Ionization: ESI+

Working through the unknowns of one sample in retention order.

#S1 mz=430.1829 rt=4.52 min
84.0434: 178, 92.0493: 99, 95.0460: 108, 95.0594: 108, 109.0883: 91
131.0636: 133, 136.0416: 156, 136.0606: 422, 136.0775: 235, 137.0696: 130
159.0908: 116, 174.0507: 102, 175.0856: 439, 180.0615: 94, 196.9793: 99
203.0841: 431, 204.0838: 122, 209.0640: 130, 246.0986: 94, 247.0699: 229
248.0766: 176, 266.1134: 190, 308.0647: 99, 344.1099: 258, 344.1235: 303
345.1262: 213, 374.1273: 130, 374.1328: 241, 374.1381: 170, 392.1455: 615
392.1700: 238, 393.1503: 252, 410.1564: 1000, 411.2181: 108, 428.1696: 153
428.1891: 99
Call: Candidate ion formulas, none certain: C22H28N3O4S+ 0.26.

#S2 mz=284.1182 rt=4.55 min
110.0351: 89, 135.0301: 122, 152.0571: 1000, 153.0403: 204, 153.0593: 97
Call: Candidate ion formulas, none certain: C13H18NO6+ 0.24.

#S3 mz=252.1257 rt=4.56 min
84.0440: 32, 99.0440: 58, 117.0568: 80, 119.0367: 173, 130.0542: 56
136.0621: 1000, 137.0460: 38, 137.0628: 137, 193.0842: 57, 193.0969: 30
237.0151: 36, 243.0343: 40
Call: Candidate ion formulas, none certain: C13H18NO4+ 0.69. The first would be C13H17NO4 as [M+H]+. Under C13H18NO4+: fragments: 193.0842 C11H13O3+, 136.0621 C4H10NO4+, 99.0440 C5H7O2+.

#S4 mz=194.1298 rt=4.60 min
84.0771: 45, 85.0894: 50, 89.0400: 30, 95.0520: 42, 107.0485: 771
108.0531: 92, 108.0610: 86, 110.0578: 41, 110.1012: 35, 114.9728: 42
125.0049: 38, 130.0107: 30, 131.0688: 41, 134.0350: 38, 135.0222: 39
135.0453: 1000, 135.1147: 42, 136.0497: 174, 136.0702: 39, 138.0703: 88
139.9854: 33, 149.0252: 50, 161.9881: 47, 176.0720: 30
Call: Best ion formula, uncertain: C10H16N3O+. The call may need more than this one scan.

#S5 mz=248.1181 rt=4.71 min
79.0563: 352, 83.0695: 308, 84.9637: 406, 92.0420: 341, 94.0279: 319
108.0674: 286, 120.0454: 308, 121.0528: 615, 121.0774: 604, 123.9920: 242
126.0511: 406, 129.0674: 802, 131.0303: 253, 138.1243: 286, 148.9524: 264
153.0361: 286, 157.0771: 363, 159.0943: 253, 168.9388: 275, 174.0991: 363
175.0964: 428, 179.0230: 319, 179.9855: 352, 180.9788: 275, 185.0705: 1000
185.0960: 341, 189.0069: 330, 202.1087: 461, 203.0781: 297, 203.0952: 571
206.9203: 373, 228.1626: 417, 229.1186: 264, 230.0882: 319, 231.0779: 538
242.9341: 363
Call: Mass differences fit CH3NO to 203.0952, CH2O2 to 202.1087.

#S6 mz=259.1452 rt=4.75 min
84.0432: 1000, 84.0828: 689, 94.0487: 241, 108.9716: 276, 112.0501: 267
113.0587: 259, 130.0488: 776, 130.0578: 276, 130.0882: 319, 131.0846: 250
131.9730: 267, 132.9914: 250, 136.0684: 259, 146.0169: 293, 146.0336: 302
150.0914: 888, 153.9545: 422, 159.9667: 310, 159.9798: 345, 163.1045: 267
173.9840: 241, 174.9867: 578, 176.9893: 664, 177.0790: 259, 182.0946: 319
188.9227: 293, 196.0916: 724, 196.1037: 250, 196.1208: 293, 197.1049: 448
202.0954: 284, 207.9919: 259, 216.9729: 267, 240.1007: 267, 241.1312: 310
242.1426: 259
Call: Mass differences fit H2O to 241.1312. Fragments with one fitting formula: 130.0882 C6H12NO2+, 84.0828 C5H10N+. Possible markers: 84.0828 (lysine or pipecolate immonium).

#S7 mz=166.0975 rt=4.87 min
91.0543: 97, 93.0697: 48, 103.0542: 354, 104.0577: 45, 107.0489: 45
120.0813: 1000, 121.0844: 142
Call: Likely formula C8H11N3O ([M+H]+, ion C8H12N3O+).

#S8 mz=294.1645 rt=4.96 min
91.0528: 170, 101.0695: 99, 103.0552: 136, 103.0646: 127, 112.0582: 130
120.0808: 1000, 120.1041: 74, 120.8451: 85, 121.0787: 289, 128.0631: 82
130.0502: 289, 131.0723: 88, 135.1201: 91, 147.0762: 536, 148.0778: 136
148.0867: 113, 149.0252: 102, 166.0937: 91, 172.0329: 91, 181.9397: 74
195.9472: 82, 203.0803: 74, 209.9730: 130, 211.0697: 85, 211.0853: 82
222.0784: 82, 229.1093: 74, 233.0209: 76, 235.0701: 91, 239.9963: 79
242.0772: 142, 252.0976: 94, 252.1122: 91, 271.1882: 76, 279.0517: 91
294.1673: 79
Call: Best ion formula, uncertain: C18H20N3O+. A better scan would help confirm this. Much of the strong signal is not assigned to this ion.

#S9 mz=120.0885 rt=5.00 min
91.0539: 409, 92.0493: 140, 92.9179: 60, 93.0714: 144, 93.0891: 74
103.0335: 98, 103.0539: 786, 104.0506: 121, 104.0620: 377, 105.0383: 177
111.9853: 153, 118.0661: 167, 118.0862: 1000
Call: Not annotated.

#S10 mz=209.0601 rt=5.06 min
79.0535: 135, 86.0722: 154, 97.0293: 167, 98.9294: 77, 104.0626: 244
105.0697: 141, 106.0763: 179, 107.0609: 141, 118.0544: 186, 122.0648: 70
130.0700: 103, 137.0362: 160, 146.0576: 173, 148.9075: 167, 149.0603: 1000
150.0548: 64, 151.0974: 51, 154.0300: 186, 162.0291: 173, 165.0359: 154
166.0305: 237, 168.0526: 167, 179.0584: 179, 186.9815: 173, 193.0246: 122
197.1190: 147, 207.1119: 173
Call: Candidate ion formulas, none certain: C9H10ClN4+ 0.85. The first would be C9H9ClN4 as [M+H]+. Under C9H10ClN4+: fragment formulas: 107.0609 C6H7N2+, 86.0722 C3H8N3+, 79.0535 C6H7+.

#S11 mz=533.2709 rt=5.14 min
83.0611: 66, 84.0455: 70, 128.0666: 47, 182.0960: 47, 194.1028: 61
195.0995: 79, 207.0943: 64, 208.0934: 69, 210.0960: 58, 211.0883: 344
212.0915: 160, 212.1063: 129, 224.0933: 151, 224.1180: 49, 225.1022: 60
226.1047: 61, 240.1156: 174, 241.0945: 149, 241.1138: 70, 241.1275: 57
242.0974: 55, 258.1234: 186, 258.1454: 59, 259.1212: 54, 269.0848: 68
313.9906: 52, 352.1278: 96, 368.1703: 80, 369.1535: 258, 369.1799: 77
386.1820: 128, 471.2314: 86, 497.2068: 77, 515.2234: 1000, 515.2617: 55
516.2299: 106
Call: Fragments with one fitting formula: 84.0455 C4H6NO+, 83.0611 C4H7N2+.

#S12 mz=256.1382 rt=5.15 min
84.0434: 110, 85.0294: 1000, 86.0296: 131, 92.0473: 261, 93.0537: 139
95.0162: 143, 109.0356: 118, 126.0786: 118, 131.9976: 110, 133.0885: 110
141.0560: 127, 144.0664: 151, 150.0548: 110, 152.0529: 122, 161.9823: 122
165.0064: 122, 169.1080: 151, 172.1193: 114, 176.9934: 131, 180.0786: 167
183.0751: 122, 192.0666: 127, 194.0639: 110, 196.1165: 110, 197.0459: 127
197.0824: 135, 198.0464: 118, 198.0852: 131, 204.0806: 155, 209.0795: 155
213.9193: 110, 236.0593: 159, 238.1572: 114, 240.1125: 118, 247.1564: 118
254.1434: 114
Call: Best ion formula, uncertain: C16H18NO2+. A better scan would help confirm this. Much of the strong signal is not assigned to this ion.

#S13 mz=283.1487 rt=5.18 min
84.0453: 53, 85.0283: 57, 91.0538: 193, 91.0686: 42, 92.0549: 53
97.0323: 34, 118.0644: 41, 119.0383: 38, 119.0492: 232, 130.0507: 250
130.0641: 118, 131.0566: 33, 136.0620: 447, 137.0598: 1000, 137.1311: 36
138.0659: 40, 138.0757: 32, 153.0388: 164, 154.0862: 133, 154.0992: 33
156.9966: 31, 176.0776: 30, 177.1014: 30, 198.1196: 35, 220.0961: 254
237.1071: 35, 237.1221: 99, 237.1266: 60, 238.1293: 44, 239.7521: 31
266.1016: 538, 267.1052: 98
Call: Likely formula C17H18N2O2 ([M+H]+, ion C17H19N2O2+). A better scan would help confirm this. (p = 0.73).
Peak formulas, by exact mass: 84.0453 C4H6NO+; 85.0283 C4H5O2+; 91.0538 C7H7+; 118.0644 C8H8N+; 119.0492 C8H7O+; 130.0641 C9H8N+; 137.0598 C8H9O2+; 154.0862 C8H12NO2+

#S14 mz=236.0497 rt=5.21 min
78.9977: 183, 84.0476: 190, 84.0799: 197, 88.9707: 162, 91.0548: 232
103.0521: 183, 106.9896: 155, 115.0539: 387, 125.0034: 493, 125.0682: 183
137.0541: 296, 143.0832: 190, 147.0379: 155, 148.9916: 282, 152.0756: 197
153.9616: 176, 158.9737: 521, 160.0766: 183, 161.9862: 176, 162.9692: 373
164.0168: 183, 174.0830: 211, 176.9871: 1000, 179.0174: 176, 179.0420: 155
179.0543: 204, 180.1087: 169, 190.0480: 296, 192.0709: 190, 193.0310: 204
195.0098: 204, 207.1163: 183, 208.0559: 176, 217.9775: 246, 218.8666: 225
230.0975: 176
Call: Fragments with one fitting formula: 84.0799 C5H10N+. Possible markers: 84.0799 (lysine or pipecolate immonium).

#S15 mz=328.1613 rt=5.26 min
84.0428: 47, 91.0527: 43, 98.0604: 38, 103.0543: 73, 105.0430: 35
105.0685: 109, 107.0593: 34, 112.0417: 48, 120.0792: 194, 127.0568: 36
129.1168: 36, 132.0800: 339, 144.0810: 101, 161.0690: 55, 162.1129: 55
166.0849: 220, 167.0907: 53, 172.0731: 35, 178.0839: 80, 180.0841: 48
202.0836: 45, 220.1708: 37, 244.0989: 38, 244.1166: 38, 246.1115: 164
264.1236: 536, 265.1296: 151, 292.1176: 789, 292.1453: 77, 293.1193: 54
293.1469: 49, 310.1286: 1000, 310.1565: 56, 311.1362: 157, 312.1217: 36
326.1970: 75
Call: Candidate ion formulas, none certain: C12H26NO9+ 0.64. The first would be C12H22O9 as [M+NH4]+. Under C12H26NO9+: peaks explained: 311.1362 C12H23O9+, 166.0849 C9H12NO2+, 162.1129 C7H16NO3+, 105.0685 C8H9+, 103.0543 C8H7+, 91.0527 C7H7+.

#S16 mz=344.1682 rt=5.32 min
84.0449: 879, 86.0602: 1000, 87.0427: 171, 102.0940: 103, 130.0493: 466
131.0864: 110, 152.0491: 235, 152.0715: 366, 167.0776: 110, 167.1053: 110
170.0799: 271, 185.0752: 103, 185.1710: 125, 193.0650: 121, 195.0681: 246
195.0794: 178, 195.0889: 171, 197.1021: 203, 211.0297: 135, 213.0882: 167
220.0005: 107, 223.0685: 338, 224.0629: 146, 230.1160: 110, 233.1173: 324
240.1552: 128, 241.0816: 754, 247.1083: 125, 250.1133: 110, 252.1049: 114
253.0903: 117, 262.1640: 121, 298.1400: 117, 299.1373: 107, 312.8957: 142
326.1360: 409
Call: Fragments with one fitting formula: 87.0427 C4H7O2+, 86.0602 C4H8NO+.
